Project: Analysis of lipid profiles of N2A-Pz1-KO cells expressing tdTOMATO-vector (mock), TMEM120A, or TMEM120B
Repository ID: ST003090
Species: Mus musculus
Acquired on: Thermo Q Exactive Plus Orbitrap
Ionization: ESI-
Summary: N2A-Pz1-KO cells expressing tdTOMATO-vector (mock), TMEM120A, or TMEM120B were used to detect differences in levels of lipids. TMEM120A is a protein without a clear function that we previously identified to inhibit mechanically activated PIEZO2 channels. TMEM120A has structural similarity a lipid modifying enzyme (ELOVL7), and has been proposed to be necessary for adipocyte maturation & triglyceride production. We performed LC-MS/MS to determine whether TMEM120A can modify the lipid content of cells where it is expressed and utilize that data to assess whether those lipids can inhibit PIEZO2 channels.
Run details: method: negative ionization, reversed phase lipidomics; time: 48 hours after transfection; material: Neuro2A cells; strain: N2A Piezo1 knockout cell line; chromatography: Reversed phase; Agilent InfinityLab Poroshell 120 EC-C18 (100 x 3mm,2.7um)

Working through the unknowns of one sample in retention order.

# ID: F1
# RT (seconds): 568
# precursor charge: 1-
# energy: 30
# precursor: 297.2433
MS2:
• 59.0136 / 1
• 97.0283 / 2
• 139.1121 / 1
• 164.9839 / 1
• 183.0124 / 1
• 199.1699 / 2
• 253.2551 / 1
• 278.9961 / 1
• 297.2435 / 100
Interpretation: Best ion formula, uncertain: C18H33O3-. (p = 0.81).
Structure candidates for C18H34O3 [M-H]-, most likely first: 4-Oxooctadecanoic acid, CCCCCCCCCCCCCCC(=O)CCC(=O)O: 11% | 3-oxooctadecanoic acid, CCCCCCCCCCCCCCCC(=O)CC(=O)O: 4% | 3-pentadecyloxirane-2-carboxylic acid, CCCCCCCCCCCCCCCC1OC1C(=O)O: 3% | something else: 82%

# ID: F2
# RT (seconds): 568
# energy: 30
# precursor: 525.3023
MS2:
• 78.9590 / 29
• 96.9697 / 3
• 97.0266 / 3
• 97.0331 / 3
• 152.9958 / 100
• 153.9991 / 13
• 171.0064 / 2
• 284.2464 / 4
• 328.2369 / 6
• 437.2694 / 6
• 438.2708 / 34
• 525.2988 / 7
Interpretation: A weak lead: LPS 18:0, C24H48NO9P, [M-H]-. The selected precursor is its M+1 isotope peak. (p = 0.65)

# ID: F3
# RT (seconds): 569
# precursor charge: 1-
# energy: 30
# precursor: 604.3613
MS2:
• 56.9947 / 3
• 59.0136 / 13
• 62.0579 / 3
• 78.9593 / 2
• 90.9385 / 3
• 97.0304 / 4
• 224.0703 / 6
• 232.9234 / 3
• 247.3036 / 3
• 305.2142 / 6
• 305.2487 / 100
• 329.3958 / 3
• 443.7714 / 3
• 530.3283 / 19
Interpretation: Likely formula C28H52NO7P ([M+CH3COO]-, ion C30H55NO9P-). Class: Glycerophospholipids. (p = 0.84)

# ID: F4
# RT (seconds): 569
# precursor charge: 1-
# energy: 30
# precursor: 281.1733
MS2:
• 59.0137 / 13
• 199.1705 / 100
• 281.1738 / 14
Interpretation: Best ion formula, uncertain: C14H26NaO4-. Another ion of the same compound would help confirm this. (p = 0.71)

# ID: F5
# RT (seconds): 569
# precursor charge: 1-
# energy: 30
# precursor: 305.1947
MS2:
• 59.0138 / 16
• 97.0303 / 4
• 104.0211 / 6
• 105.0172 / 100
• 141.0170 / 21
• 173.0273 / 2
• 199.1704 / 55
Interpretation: Low-mass fragments fit 59.0138 C2H3O2-.

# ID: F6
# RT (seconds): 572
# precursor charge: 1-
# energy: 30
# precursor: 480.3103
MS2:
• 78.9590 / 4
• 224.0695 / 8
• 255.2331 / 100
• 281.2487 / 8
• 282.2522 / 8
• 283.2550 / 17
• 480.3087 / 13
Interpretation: Likely formula C23H48NO7P ([M-H]-, ion C23H47NO7P-). Class: Glycerophospholipids. (p = 0.97) The spectrum may be mixed.
Structure candidates for C23H48NO7P [M-H]-, most likely first: CCCCCCCCCCCCCCCC(=O)OCC(O)COP(=O)(O)OCCN(C)C: 30% | something else: 70%

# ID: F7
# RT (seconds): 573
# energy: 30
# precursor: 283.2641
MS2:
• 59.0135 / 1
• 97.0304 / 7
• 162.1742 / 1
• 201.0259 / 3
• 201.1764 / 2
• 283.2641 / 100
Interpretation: Best ion formula, uncertain: C18H35O2-.

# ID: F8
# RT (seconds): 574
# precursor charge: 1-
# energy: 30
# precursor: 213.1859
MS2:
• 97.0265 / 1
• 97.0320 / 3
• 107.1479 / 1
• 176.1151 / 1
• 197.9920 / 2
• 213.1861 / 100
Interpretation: Best ion formula, uncertain: C13H25O2-.

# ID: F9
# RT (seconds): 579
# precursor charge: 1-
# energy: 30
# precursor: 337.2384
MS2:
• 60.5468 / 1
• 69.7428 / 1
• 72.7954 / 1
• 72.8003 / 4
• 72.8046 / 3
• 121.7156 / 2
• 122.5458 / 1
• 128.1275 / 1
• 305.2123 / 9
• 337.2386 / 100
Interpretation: Losses from the precursor: CH4O to 305.2123. The ion is C20H33O4-. This scan alone may not settle the call.

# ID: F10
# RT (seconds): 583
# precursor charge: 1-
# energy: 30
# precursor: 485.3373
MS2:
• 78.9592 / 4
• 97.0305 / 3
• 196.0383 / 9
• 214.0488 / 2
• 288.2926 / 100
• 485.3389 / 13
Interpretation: Formula candidates: C22H50N2O7P- (100% of fragment height).

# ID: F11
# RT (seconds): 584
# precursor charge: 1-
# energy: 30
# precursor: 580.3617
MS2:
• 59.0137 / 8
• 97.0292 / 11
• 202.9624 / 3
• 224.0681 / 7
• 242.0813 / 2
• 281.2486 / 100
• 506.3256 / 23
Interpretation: A weak lead: LPC 18:1, C26H52NO7P, [M+CH3COO]-. (p = 0.57)

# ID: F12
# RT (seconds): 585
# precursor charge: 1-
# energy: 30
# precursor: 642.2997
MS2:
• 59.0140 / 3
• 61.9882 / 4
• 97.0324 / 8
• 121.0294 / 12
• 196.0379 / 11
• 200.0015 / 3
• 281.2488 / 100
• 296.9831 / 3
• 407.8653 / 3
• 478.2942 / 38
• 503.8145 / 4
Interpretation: A weak lead: LPE 22:4, C27H48NO7P, [M+CF3COO]-. Another ion of the same compound would help confirm this. (p = 0.70)

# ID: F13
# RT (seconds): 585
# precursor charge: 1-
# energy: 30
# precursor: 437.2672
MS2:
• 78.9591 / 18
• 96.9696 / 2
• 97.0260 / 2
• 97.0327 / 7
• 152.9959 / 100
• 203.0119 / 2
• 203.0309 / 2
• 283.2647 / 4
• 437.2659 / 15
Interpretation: A weak lead: LPA 18:0, C21H43O7P, [M-H]-. (p = 0.65)

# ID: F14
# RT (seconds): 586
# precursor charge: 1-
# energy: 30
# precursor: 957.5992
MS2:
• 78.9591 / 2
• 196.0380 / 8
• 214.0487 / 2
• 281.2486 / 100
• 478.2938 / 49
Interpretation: Best ion formula, uncertain: C46H91N2O14P2-. Class: Glycerophospholipids. (p = 0.83)

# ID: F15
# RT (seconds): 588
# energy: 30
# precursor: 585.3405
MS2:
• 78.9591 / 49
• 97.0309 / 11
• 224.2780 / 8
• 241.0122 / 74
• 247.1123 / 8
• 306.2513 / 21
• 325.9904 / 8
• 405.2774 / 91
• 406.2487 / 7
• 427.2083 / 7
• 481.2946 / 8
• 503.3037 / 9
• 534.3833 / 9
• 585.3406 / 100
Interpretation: Losses from the precursor: C6H12O6 to 405.2774. Likely formula C27H55O11P ([M-H]-, ion C27H54O11P-). (p = 0.94)

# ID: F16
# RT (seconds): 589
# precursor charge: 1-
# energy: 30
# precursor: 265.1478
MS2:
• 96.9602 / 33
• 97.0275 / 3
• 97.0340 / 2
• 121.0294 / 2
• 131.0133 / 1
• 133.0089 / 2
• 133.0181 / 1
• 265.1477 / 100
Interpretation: Likely Dodecyl sulfate, CCCCCCCCCCCCOS(=O)(=O)O or a close isomer (C12H26O4S, [M-H]-). Class: Organic sulfuric acids and derivatives. (p = 0.74).
Structure candidates for C12H26O4S [M-H]-, most likely first: Dodecyl sulfate, CCCCCCCCCCCCOS(=O)(=O)O: 74% | something else: 26%

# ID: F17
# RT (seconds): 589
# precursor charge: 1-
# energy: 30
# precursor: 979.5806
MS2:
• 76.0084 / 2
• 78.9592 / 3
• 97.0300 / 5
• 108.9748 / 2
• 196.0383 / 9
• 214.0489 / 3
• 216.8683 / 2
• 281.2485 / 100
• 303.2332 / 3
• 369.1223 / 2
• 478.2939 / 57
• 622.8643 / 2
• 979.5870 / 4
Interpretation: Best ion formula, uncertain: C46H90N2NaO14P2-. Another ion of the same compound would help confirm this. (p = 0.82)

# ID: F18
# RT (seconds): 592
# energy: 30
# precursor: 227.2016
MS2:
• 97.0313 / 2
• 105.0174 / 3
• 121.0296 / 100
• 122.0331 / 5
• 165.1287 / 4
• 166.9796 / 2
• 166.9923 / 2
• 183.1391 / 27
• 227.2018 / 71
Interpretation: Likely formula C14H28O2 ([M-H]-, ion C14H27O2-).

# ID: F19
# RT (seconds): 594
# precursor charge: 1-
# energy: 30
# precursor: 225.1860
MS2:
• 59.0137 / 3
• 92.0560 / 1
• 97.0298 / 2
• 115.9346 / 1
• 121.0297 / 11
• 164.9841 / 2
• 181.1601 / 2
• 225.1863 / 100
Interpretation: Likely formula C14H26O2 ([M-H]-, ion C14H25O2-).

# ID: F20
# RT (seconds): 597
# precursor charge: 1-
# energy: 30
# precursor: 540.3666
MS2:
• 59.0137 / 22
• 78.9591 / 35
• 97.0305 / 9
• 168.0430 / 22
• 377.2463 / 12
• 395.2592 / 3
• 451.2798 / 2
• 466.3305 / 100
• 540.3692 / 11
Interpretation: A weak lead: PC O-16:0, C24H52NO6P, [M+CH3COO]-. (p = 0.61)

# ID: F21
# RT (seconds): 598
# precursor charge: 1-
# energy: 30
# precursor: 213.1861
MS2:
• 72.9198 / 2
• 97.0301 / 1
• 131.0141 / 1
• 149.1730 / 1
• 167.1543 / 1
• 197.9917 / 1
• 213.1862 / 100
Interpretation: Best ion formula, uncertain: C13H25O2-.

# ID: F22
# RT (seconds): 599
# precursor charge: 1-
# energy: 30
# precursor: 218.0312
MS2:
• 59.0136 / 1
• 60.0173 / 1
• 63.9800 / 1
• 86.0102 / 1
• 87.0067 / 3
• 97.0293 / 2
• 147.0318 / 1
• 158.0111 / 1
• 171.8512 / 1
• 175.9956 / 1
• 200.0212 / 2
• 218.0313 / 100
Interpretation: Losses from the precursor: H2O to 200.0212. Low-mass fragments fit 59.0136 C2H3O2-.

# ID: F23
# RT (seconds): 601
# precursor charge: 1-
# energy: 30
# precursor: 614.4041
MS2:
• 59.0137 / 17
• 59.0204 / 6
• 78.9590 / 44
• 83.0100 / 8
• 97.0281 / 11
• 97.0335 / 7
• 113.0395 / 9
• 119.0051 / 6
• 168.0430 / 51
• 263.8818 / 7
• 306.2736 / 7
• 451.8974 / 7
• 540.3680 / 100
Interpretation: Low-mass fragments fit 113.0395 C9H5-, 59.0137 C2H3O2-.

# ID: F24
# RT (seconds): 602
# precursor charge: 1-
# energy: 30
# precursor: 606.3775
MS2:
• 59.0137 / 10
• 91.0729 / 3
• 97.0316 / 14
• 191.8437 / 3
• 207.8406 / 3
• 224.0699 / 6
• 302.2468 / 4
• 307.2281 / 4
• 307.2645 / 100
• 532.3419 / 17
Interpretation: A weak lead: LPC 20:2, C28H54NO7P, [M+CH3COO]-. (p = 0.51)

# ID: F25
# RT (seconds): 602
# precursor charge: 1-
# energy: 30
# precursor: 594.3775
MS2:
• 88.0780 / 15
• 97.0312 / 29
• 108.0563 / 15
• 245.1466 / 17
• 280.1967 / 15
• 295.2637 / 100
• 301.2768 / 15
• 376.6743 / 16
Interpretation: A weak lead: LPC 19:1, C27H54NO7P, [M+CH3COO]-. This scan alone may not settle the call. (p = 0.54)
